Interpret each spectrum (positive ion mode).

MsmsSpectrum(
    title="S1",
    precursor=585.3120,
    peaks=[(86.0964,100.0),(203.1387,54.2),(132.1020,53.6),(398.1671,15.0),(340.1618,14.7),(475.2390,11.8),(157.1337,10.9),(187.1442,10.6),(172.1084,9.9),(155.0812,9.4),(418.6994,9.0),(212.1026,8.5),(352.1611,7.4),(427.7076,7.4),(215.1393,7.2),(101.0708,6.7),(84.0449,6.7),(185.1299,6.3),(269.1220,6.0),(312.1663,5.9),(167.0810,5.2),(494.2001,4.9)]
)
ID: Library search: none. Formula: undetermined. By mass alone: 167.0810 C8H11N2O2+, 157.1337 C8H17N2O+, 155.0812 C7H11N2O2+, 132.1020 C6H14NO2+, 101.0708 C4H9N2O+, 86.0964 C5H12N+. Often a marker: 86.0964 (leucine or isoleucine immonium); isomers are possible.

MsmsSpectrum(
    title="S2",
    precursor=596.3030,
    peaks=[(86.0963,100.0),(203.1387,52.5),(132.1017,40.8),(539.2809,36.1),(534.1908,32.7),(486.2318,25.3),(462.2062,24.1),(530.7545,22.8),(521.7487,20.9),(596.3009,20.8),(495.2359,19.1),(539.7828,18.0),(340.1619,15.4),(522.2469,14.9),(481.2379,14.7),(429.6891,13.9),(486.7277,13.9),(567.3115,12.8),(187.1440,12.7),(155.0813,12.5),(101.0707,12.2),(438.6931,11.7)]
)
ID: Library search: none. Formula: undetermined. By mass alone: 155.0813 C7H11N2O2+, 132.1017 C6H14NO2+, 101.0707 C4H9N2O+, 86.0963 C5H12N+. Often a marker: 86.0963 (leucine or isoleucine immonium); isomers are possible.

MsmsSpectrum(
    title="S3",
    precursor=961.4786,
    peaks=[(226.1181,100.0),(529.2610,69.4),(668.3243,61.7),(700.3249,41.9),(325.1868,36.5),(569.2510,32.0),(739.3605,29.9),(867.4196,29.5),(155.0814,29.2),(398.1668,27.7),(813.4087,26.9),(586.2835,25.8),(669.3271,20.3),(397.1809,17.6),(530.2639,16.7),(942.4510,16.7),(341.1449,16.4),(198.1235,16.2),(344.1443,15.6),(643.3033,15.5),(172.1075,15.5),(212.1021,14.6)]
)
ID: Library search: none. Formula: undetermined. By mass alone: 172.1075 C7H14N3O2+, 155.0814 C7H11N2O2+.
